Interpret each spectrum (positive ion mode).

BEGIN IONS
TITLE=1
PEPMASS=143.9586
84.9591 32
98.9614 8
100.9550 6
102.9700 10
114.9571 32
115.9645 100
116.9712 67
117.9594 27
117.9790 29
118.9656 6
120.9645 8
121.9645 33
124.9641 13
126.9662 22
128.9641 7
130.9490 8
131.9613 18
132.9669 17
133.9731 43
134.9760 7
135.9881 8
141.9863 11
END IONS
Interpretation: Reads as inorganic or metal-containing ion. Estimated probability 0.80. It comes off at 883 s.

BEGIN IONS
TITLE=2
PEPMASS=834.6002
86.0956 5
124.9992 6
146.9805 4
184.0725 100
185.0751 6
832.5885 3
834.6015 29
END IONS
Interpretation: Tentative composition C46H86NNaO8P+. This ion alone may not settle the call. Estimated probability 0.80. It comes off at 870 s.
Peak assignments: 86.0956 C5H12N+; 146.9805 C2H5NaO4P+; 834.6015 C46H86NNaO8P+ (precursor)

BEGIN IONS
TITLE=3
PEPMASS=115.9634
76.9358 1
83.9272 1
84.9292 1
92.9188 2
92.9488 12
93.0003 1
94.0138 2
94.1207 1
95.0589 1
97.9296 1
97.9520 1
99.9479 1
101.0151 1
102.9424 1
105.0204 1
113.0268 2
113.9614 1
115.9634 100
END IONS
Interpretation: Reads as inorganic or metal-containing ion. Estimated probability 0.65. It comes off at 885 s.

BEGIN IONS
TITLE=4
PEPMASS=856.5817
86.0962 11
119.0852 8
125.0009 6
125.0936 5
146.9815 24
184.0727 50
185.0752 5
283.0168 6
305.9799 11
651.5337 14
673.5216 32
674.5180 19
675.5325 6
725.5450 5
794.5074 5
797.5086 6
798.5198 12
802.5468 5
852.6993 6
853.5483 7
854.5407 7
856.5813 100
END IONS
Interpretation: Tentative composition C48H84NNaO8P+. Class: Glycerophospholipids. Estimated probability 0.74. It comes off at 873 s.
Peak assignments: 86.0962 C5H12N+; 119.0852 C9H11+; 125.0936 C6H14NaO+; 146.9815 C2H5NaO4P+; 651.5337 C43H71O4+; 797.5086 C45H75NaO8P+ (C3H9N lost); 856.5813 C48H84NNaO8P+ (precursor)

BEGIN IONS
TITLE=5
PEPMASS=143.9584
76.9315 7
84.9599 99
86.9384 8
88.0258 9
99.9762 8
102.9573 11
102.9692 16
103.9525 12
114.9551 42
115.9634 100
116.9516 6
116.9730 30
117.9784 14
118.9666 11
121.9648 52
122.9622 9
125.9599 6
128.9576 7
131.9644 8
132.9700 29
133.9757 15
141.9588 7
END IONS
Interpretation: Reads as inorganic or metal-containing ion. Estimated probability 0.80. It comes off at 884 s.

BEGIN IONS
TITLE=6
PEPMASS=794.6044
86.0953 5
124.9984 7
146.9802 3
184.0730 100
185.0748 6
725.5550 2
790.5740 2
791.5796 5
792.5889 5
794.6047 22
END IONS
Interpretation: Tentative composition C46H85NO7P+. Estimated probability 0.63. It comes off at 870 s.
Peak assignments: 86.0953 C5H12N+; 794.6047 C46H85NO7P+ (precursor)

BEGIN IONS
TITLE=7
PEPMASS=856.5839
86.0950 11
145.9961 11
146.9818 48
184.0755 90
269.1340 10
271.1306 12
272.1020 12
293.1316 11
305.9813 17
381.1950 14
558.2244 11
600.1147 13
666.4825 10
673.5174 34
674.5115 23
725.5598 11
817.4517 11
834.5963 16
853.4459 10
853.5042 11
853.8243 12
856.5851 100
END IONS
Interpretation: Tentative composition C50H83NO8P+. Class: Glycerophospholipids. Estimated probability 0.74. It comes off at 865 s.
Peak assignments: 271.1306 C10H24O6P+; 293.1316 C23H17+; 666.4825 C38H69NO6P+; 725.5598 C46H78O4P+; 856.5851 C50H83NO8P+ (precursor)

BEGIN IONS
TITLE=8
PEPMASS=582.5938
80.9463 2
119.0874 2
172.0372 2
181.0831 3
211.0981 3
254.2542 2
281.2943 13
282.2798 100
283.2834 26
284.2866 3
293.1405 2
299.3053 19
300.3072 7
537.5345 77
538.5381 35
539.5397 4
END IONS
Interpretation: Tentative composition C36H76N3O2+. It comes off at 873 s.

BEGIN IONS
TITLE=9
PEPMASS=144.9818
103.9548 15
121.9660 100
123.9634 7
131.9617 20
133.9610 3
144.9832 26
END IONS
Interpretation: Reads as inorganic or metal-containing ion. Estimated probability 0.80. It comes off at 863 s.

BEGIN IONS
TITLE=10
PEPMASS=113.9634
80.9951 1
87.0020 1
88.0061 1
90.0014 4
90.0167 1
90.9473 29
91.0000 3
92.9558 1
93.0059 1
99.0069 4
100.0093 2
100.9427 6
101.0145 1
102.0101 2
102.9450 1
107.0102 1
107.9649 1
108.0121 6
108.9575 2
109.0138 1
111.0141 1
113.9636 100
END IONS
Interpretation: Reads as inorganic or metal-containing ion. Estimated probability 0.80. It comes off at 886 s.

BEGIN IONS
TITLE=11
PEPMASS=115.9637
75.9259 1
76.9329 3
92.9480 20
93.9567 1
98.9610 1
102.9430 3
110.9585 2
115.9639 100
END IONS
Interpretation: Reads as inorganic or metal-containing ion. Estimated probability 0.80. It comes off at 881 s.

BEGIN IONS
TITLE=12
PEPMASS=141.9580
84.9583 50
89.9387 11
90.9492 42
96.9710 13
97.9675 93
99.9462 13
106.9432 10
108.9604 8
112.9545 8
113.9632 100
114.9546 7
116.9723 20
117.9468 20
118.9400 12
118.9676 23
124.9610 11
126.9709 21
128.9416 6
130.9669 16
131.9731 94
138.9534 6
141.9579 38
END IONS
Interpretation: Reads as inorganic or metal-containing ion. Estimated probability 0.80. It comes off at 886 s.

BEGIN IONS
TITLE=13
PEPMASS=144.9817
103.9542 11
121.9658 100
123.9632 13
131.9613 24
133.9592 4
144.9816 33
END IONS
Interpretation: Reads as inorganic or metal-containing ion. Estimated probability 0.80. It comes off at 864 s.

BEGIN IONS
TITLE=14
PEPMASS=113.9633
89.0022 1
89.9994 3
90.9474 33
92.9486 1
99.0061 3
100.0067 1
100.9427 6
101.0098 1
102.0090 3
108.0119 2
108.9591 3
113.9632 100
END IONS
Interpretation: Reads as inorganic or metal-containing ion. Estimated probability 0.80. It comes off at 887 s.

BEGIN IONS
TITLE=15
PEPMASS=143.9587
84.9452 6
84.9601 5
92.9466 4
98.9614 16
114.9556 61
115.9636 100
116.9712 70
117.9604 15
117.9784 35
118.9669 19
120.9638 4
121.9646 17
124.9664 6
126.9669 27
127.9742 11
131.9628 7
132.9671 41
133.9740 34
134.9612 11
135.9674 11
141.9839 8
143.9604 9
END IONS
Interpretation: Reads as inorganic or metal-containing ion. Estimated probability 0.80. It comes off at 882 s.

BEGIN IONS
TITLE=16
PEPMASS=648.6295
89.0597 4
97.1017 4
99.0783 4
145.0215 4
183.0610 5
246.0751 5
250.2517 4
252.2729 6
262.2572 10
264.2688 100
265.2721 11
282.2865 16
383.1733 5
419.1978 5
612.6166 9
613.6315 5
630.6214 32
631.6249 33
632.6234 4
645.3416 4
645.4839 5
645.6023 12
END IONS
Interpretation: Probably Cer 42:2;O2, C42H81NO3, as [M+H]+. Estimated probability 0.80. It comes off at 865 s.
Peak assignments: 97.1017 C7H13+; 250.2517 C17H32N+; 264.2688 C18H34N+

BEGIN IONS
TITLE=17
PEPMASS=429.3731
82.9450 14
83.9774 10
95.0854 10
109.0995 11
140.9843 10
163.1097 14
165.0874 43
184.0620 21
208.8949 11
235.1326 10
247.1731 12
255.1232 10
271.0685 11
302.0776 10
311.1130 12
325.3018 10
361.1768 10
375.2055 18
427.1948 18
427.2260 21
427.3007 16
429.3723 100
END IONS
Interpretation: Ion formula C29H49O2+; adduct and structure open. A better scan would help confirm this. Much of the strong signal is not assigned to this ion. It comes off at 866 s.

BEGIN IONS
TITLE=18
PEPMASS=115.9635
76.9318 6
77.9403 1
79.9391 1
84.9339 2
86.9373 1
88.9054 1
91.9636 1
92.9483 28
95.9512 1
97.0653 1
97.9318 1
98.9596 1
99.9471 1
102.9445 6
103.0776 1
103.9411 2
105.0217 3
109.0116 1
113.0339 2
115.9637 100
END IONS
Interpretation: Reads as inorganic or metal-containing ion. Estimated probability 0.80. It comes off at 884 s.

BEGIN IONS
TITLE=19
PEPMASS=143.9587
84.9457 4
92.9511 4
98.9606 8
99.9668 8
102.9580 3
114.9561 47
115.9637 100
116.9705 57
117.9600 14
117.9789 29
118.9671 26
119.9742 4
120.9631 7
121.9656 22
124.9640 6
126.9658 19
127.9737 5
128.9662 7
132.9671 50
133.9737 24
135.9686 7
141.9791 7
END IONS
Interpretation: Reads as inorganic or metal-containing ion. Estimated probability 0.80. It comes off at 881 s.

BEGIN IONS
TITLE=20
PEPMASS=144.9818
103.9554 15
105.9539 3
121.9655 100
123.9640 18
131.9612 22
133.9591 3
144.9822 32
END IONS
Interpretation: Reads as inorganic or metal-containing ion. Estimated probability 0.80. It comes off at 878 s.

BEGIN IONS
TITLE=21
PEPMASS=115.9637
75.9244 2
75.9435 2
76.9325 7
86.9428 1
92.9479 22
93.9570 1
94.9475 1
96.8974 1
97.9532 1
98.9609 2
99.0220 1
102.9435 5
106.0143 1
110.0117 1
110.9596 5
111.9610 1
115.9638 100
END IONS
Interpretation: Reads as inorganic or metal-containing ion. Estimated probability 0.80. It comes off at 880 s.

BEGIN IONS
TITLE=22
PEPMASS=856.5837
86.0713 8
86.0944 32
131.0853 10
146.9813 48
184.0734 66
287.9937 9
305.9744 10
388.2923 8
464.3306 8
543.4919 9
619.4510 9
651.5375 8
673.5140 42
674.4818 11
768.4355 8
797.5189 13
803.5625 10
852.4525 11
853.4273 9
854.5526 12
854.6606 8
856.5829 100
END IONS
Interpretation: A weak lead: PC 42:8;O, C50H84NO9P, [M+H-H2O]+. It comes off at 864 s.

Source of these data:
Organism or sample type: Homo sapiens
Instrument: maXis 4G
Preparation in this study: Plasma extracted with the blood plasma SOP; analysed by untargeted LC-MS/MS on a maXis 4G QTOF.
Material: blood plasma
Clinical group: healthy
Title: Nobel twin study blood plasma
Keywords: blood, serum, twins, NAFLD, Cirrhosis
